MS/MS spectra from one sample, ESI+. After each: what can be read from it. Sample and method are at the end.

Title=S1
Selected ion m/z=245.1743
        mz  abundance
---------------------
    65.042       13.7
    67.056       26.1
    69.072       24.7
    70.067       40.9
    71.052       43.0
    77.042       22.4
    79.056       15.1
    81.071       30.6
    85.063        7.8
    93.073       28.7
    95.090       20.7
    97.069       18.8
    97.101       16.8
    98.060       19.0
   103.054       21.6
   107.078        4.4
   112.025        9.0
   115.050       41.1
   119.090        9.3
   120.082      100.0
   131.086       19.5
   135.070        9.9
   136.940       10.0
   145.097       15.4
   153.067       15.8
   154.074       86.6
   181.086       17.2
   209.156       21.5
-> By mass alone: 120.082 C8H10N+, 97.101 C7H13+. Possible markers: 120.082 (phenylalanine immonium). Retention time: 17.0 min.

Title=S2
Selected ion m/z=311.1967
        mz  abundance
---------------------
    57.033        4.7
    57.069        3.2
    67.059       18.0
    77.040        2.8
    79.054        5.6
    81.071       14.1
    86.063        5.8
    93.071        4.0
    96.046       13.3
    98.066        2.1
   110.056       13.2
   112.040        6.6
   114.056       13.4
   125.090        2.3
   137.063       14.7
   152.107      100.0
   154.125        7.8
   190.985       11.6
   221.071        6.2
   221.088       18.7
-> Likely formula C16H26N2O4 ([M+H]+, ion C16H27N2O4+). This scan alone may not settle the call. (p = 0.74). Retention time: 17.0 min.
Peak formulas, by exact mass: m/z 57.033 C3H5O+ | m/z 79.054 C6H7+ | m/z 81.071 C6H9+ | m/z 112.040 C5H6NO2+ | m/z 152.107 C9H14NO+

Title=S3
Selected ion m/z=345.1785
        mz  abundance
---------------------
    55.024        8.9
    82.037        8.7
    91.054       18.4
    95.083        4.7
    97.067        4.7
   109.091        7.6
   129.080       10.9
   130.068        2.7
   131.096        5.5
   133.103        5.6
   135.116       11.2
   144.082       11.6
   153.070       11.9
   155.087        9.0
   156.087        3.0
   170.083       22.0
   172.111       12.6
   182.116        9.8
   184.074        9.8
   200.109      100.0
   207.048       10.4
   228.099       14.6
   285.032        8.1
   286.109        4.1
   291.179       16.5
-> By mass alone: 144.082 C10H10N+, 135.116 C10H15+, 91.054 C7H7+. Possible markers: 91.054 (benzyl or tropylium). Retention time: 17.0 min.

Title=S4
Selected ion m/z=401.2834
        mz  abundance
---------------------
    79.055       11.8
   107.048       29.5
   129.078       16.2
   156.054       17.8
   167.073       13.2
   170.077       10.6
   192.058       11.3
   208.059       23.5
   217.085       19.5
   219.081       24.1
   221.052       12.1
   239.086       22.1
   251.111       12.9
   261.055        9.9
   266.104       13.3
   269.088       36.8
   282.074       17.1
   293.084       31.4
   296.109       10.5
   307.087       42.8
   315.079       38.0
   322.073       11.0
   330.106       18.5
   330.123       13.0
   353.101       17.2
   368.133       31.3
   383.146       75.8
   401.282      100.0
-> By mass alone: 79.055 C6H7+. Retention time: 17.0 min.

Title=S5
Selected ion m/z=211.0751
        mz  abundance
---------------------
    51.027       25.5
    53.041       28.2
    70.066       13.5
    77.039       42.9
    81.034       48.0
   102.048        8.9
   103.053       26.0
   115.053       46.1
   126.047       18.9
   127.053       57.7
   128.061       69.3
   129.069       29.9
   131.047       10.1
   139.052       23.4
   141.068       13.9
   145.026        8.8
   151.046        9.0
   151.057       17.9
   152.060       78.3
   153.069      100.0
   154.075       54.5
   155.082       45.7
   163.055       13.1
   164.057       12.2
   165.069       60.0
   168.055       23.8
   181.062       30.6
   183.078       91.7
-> By mass alone: 77.039 C6H5+, 70.066 C4H8N+. Retention time: 17.1 min.

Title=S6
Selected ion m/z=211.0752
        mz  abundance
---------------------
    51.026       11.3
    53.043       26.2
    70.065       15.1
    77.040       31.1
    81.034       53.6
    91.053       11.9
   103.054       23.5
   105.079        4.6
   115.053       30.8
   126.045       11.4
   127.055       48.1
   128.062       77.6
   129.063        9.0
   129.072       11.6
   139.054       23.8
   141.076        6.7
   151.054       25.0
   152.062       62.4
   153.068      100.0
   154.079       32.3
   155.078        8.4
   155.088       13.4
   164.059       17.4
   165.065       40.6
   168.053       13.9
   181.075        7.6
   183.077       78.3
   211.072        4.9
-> Neutral losses: C2H4O2 to 151.054. By mass alone: 127.055 C10H7+, 103.054 C8H7+, 81.034 C5H5O+, 70.065 C4H8N+. Possible markers: 70.065 (proline immonium). Retention time: 17.2 min.

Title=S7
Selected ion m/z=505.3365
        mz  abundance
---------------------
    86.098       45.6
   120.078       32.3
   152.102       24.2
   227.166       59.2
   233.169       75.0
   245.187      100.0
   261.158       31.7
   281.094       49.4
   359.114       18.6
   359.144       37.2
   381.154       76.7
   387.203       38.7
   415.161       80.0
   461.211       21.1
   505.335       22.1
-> Ion formula C27H45N4O5+; adduct and structure open. This scan alone may not settle the call. Retention time: 17.2 min.

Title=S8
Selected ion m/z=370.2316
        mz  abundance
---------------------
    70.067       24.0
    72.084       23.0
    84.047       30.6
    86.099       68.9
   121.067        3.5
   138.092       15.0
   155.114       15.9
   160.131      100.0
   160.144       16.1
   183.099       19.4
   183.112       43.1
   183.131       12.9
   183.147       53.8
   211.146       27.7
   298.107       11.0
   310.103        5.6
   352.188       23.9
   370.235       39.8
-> By mass alone: 160.144 C7H18N3O+, 138.092 C8H12NO+. Retention time: 17.2 min.

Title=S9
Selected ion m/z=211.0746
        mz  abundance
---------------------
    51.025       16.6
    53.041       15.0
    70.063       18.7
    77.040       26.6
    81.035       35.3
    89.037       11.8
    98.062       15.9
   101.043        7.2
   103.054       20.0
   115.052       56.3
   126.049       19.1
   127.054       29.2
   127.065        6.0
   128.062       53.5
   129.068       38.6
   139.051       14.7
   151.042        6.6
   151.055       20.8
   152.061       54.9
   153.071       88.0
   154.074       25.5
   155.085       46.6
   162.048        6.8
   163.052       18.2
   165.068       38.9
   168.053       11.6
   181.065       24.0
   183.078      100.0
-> Neutral losses: CH2O to 181.065, C2H4O2 to 151.055. By mass alone: 155.085 C12H11+, 127.054 C10H7+, 103.054 C8H7+, 77.040 C6H5+. Retention time: 17.2 min.

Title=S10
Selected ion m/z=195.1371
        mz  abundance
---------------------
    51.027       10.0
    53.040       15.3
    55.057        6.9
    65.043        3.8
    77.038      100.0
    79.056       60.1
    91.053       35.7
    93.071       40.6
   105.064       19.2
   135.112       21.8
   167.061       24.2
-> Ion formula C12H19O2+; adduct and structure open. This scan alone may not settle the call. Retention time: 17.2 min.

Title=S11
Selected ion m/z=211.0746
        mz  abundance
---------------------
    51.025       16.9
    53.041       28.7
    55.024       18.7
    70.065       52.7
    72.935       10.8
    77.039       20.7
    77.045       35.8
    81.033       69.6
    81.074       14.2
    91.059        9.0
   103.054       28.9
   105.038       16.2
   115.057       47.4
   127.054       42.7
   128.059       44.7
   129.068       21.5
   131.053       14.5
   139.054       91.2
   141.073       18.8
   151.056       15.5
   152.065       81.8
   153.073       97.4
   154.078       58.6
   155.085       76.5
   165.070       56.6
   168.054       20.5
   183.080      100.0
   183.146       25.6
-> Neutral losses: CO to 183.080, CH2O2 to 165.070. By mass alone: 155.085 C12H11+, 127.054 C10H7+, 103.054 C8H7+, 77.039 C6H5+, 70.065 C4H8N+. Possible markers: 70.065 (proline immonium). Retention time: 17.2 min.

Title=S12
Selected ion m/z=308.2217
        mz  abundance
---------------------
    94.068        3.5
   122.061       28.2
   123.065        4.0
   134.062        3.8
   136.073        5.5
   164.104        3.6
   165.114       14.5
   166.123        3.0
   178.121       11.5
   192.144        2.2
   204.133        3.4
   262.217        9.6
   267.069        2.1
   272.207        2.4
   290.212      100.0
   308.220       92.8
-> Candidate ion formulas, none certain: C18H30NO3+ (score 0.93, explains 37%). The first would be C18H29NO3 as [M+H]+. Under C18H30NO3+: main product ions: 290.212 C18H28NO2+, 262.217 C17H28NO+. Neutral losses: H2O to 290.212. Retention time: 17.2 min.

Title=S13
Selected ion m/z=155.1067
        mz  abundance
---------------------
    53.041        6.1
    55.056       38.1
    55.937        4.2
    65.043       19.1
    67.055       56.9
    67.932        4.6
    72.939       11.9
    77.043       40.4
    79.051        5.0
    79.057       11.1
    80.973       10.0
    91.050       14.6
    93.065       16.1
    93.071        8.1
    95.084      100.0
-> Tentatively Godecke, O=C1CC2(CCCCC2)CO1 (C9H14O2, [M+H]+). Much of the strong signal is not assigned to this ion. Retention time: 17.2 min.

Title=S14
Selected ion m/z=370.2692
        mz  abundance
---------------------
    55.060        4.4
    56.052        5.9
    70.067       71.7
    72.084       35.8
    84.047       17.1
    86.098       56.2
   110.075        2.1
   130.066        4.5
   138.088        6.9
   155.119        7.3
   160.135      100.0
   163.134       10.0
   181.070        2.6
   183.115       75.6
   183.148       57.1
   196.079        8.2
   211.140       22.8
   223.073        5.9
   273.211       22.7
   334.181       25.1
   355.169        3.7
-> By mass alone: 163.134 C8H19O3+, 155.119 C8H15N2O+. Retention time: 17.2 min.

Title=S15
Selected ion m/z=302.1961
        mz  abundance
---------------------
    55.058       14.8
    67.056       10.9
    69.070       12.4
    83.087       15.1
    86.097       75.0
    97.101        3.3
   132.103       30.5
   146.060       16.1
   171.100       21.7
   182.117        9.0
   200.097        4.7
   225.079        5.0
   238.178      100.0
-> By mass alone: 86.097 C5H12N+, 83.087 C6H11+, 69.070 C5H9+. Possible markers: 86.097 (leucine or isoleucine immonium). Retention time: 17.2 min.

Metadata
Source given for the study: vinegar
MS platform: Agilent 5977B,  TripleTOF5600
Material: commercial vinegar
Dataset: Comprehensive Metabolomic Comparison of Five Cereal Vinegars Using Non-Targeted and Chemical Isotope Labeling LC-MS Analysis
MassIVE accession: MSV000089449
